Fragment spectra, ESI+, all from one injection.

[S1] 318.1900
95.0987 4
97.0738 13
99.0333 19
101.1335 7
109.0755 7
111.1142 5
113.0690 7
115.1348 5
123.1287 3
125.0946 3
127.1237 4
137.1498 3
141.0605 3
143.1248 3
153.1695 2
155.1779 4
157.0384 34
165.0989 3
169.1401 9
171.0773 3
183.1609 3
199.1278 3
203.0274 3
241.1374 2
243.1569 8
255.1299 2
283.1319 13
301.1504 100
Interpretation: Best ion formula, uncertain: C15H28NO6+. This scan alone may not settle the call. Observed at 6.6 min.

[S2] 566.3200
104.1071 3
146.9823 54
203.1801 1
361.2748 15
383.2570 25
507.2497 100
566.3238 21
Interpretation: Likely the lipid LPC 20:4 (C28H50NO7P, [M+Na]+). Confidence 0.85. Observed at 6.6 min.
Peak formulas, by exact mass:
- m/z 146.9823 C2H5NaO4P+
- m/z 361.2748 C23H37O3+
- m/z 507.2497 C25H41NaO7P+ loss of C3H9N
- m/z 566.3238 precursor

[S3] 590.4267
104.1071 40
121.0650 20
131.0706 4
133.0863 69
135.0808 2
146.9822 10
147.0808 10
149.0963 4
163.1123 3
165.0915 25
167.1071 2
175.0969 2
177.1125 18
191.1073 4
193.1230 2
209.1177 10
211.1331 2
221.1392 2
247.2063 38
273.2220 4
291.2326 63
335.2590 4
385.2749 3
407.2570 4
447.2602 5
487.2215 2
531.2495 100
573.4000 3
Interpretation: Composition C31H60NO9+; not identified further. Likely class: Phenol ethers. Confidence 0.98. Observed at 6.6 min.
Peak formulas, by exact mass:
- m/z 121.0650 C8H9O+
- m/z 131.0706 C6H11O3+
- m/z 147.0808 C10H11O+
- m/z 149.0963 C10H13O+
- m/z 165.0915 C10H13O2+
- m/z 209.1177 C12H17O3+
- m/z 247.2063 C17H27O+
- m/z 273.2220 C19H29O+
- m/z 291.2326 C19H31O2+
- m/z 447.2602 C22H39O9+

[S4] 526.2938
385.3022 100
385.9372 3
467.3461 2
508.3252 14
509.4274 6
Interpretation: Best ion formula, uncertain: C27H45NO7P+. Likely class: Glycerophospholipids. This scan alone may not settle the call. Confidence 0.90. Observed at 6.6 min.

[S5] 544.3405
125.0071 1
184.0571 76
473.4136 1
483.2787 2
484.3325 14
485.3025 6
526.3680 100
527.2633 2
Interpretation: Best ion formula, uncertain: C28H51NO7P+. Some main peaks are unassigned, so the spectrum may be mixed. Observed at 6.7 min.

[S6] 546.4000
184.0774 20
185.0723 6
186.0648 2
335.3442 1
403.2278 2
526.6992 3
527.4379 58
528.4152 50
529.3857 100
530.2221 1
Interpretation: Composition C29H56NO8+; not identified further. This scan alone may not settle the call. Some main peaks are unassigned, so the spectrum may be mixed. Observed at 6.7 min.

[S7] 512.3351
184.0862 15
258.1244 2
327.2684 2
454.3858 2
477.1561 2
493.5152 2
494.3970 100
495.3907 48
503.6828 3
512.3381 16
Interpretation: Best ion formula, uncertain: C24H51NO8P+. This scan alone may not settle the call. Some main peaks are unassigned, so the spectrum may be mixed. Observed at 6.7 min.

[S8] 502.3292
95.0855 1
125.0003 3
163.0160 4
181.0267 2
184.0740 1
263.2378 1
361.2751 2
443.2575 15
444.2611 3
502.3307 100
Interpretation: Best ion formula, uncertain: C26H49NO6P+. Confidence 0.88. Observed at 6.9 min.
Peak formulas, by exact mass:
- m/z 125.0003 C2H6O4P+
- m/z 163.0160 C5H8O4P+
- m/z 181.0267 C5H10O5P+
- m/z 184.0740 C5H15NO4P+
- m/z 361.2751 C23H37O3+
- m/z 443.2575 C23H40O6P+ loss of C3H9N
- m/z 502.3307 precursor

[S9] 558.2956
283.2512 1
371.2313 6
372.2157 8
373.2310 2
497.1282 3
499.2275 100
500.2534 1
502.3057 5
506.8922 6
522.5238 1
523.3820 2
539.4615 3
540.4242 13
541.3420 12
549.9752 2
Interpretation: Composition C26H50KNO7P+; not identified further. This ion alone may not settle the call. Some main peaks are unassigned, so the spectrum may be mixed. Observed at 6.9 min.

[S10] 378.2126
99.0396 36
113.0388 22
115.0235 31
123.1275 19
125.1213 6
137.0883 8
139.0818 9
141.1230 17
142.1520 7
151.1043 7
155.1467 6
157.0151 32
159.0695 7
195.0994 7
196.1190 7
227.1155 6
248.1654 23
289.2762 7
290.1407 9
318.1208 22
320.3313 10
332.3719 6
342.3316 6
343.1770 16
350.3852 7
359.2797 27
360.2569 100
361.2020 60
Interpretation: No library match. Formula: undetermined. Neutral losses: H2O + NH3 to 343.1770. Fragments with one fitting formula: 113.0388 C9H5+. Observed at 7.0 min.

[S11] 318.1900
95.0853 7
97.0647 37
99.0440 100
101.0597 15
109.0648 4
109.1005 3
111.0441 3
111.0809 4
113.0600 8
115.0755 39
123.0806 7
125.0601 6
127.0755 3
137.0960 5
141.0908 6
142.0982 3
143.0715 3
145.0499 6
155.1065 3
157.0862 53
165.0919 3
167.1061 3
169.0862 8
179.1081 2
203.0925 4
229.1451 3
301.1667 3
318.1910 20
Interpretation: C15H28NO6+; most likely C15H24O6 as [M+NH4]+. No structure assigned. Confidence 0.87. Observed at 7.1 min.
Peak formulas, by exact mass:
- m/z 95.0853 C7H11+
- m/z 97.0647 C6H9O+
- m/z 99.0440 C5H7O2+
- m/z 101.0597 C5H9O2+
- m/z 113.0600 C6H9O2+
- m/z 115.0755 C6H11O2+
- m/z 123.0806 C8H11O+
- m/z 125.0601 C7H9O2+
- m/z 137.0960 C9H13O+
- m/z 141.0908 C8H13O2+
- m/z 145.0499 C6H9O4+
- m/z 157.0862 C8H13O3+
- m/z 169.0862 C9H13O3+
- m/z 203.0925 C9H15O5+
- m/z 318.1910 precursor
Chance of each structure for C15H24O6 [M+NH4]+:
- CC=COC1C(C2COC(C)(C)O2)OC2OC(C)(C)OC21: 0.11
- none of these: 0.89

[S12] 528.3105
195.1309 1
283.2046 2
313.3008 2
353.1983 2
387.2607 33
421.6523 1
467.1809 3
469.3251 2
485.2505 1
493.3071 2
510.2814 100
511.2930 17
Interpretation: Composition C27H47NO7P+; not identified further. This scan alone may not settle the call. Some main peaks are unassigned, so the spectrum may be mixed. Observed at 7.2 min.

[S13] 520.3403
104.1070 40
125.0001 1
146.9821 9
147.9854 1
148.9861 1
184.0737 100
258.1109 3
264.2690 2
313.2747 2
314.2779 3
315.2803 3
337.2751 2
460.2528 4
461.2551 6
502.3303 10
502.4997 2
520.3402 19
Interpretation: Tentatively the lipid LPC 18:2 (C26H50NO7P, [M+H]+). Confidence 0.53. Observed at 7.2 min.
Peak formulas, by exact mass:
- m/z 104.1070 C5H14NO+
- m/z 184.0737 C5H15NO4P+
- m/z 502.3303 C26H49NO6P+ loss of H2O
- m/z 520.3402 precursor

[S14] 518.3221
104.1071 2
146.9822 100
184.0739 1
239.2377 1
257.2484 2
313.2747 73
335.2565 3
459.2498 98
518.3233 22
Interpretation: Tentatively the lipid LPC 16:0 (C24H50NO7P, [M+Na]+). Confidence 0.64. Observed at 7.3 min.
Peak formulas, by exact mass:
- m/z 146.9822 C2H5NaO4P+
- m/z 313.2747 C19H37O3+
- m/z 459.2498 C21H41NaO7P+ loss of C3H9N
- m/z 518.3233 precursor

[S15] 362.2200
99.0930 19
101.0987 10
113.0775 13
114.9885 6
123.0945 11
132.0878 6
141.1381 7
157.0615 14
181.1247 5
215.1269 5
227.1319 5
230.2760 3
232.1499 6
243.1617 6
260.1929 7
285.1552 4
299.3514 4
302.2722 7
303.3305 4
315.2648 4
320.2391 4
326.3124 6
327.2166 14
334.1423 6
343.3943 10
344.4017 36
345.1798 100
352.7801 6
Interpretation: Composition C17H32NO7+; not identified further. This scan alone may not settle the call. Observed at 7.3 min.

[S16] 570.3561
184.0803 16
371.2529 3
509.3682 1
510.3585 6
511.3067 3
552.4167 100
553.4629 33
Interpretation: Composition C30H53NO7P+; not identified further. This scan alone may not settle the call. Some main peaks are unassigned, so the spectrum may be mixed. Observed at 7.3 min.

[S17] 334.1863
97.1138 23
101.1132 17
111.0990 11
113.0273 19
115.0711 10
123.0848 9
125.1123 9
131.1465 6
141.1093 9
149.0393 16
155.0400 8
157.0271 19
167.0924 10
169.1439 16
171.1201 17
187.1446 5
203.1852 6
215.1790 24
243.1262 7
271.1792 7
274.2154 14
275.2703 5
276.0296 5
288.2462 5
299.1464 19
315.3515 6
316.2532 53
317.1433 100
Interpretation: Best ion formula, uncertain: C15H28NO7+. This scan alone may not settle the call. Observed at 7.3 min.

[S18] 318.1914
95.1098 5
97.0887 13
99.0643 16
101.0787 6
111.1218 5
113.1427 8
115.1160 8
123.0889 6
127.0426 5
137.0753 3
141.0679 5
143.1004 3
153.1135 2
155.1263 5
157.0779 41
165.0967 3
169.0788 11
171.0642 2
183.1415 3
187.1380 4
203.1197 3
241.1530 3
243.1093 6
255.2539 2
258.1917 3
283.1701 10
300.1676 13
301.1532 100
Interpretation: Composition C15H28NO6+; not identified further. This scan alone may not settle the call. Observed at 7.4 min.

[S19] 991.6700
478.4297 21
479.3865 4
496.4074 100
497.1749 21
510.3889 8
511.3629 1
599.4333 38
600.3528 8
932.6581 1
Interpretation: Best ion formula, uncertain: C48H101N2O14P2+. This scan alone may not settle the call. Confidence 0.87. Observed at 7.5 min.
Peak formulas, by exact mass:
- m/z 599.4333 C29H65N2O6P2+
- m/z 600.3528 C27H55NO11P+

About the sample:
Acquired on: LTQ Velos ETD
Study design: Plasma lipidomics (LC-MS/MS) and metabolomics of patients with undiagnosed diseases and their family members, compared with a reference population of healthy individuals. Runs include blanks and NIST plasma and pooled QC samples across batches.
Run type: pooled QC
Method: LC-MS/MS lipidomics, positive mode
Project: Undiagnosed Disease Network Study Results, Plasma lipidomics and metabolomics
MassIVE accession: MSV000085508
